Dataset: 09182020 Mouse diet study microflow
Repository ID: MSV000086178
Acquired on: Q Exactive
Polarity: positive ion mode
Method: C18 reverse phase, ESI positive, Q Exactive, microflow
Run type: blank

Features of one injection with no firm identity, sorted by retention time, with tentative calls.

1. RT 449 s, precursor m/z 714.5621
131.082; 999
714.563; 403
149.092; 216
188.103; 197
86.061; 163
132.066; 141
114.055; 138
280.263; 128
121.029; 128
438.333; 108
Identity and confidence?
By mass alone: 149.092 C5H13N2O3+, 132.066 C5H10NO3+, 131.082 C5H11N2O2+, 114.055 C5H8NO2+, 86.061 C4H8NO+. Tentative formulas, best first: C39H76N3O8+ (score 0.17, explains 95%). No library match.

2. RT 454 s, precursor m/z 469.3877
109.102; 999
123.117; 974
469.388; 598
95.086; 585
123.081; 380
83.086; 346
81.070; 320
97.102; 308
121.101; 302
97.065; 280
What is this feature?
Tentative composition C28H53O5+. Another ion of the same compound would help confirm this.
Assigned peaks: m/z 81.070 C6H9+; m/z 83.086 C6H11+; m/z 95.086 C7H11+; m/z 97.065 C6H9O+; m/z 97.102 C7H13+; m/z 109.102 C8H13+; m/z 469.388 C28H53O5+ precursor

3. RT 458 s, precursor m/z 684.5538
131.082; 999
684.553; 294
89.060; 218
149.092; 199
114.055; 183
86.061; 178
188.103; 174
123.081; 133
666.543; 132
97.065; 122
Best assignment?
By mass alone: 149.092 C5H13N2O3+, 131.082 C5H11N2O2+, 114.055 C5H8NO2+, 97.065 C6H9O+, 89.060 C4H9O2+, 86.061 C4H8NO+. Commonly read as 89.060 (polyethylene glycol unit), though other structures fit. Formula: undetermined. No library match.

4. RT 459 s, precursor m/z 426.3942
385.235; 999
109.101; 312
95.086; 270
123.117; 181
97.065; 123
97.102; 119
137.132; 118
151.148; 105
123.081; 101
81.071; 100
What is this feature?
Ion C26H52NO3+, likely [M+NH4]+ of C26H48O3; structure open.
Assigned peaks: m/z 81.071 C6H9+; m/z 95.086 C7H11+; m/z 97.065 C6H9O+; m/z 97.102 C7H13+; m/z 109.101 C8H13+; m/z 137.132 C10H17+; m/z 151.148 C11H19+

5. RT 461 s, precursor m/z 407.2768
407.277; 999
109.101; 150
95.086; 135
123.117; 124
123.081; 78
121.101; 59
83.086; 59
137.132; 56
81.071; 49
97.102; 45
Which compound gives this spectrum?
By mass alone: 137.132 C10H17+, 109.101 C8H13+, 97.102 C7H13+, 95.086 C7H11+, 83.086 C6H11+, 81.071 C6H9+. Tentative formulas, best first: C22H40NaO5+ (score 0.11, explains 92%). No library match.

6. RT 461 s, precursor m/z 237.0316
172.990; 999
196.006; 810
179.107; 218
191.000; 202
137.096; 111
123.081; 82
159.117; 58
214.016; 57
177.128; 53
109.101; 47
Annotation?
Probably not a sample metabolite as such: iron adduct ion, FeC9H13N2O2+.

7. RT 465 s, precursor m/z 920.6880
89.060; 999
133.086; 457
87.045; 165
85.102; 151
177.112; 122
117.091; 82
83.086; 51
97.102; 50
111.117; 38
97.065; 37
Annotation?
[M+NH4]+ of C46H94O16; a weak lead is CCCCCCCCCCCCCCCCOCCOCCOCCOCCOCCOCCOCCOCCOCCOCCOCCOCCOCCOCCOCCO or something close to it. Class: Organooxygen compounds.
Chance of each structure for C46H94O16 [M+NH4]+: CCCCCCCCCCCCCCCCOCCOCCOCCOCCOCCOCCOCCOCCOCCOCCOCCOCCOCCOCCOCCO 0.37; not listed 0.63
Assigned peaks: m/z 83.086 C6H11+; m/z 85.102 C6H13+; m/z 87.045 C4H7O2+; m/z 89.060 C4H9O2+; m/z 97.102 C7H13+; m/z 117.091 C6H13O2+; m/z 133.086 C6H13O3+; m/z 177.112 C8H17O4+

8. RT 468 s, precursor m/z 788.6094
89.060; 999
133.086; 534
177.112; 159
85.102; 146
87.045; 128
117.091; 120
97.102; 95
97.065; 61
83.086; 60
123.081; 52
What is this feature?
[M+NH4]+ of C40H82O13; a weak lead is CCCCCCCCCCCCCCCCOCCOCCOCCOCCOCCOCCOCCOCCOCCOCCOCCOCCO or something close to it. Class: Organooxygen compounds.
Chance of each structure for C40H82O13 [M+NH4]+: CCCCCCCCCCCCCCCCOCCOCCOCCOCCOCCOCCOCCOCCOCCOCCOCCOCCO 0.38; CCCCCCCCC(CCCCCC)COCCOCCOCCOCCOCCOCCOCCOCCOCCOCCOCCOCCO 0.05; CCCCCCCCCCCCC(CC)COCCOCCOCCOCCOCCOCCOCCOCCOCCOCCOCCOCCO 0.04; not listed 0.53
Assigned peaks: m/z 83.086 C6H11+; m/z 85.102 C6H13+; m/z 87.045 C4H7O2+; m/z 89.060 C4H9O2+; m/z 97.065 C6H9O+; m/z 97.102 C7H13+; m/z 117.091 C6H13O2+; m/z 133.086 C6H13O3+; m/z 177.112 C8H17O4+
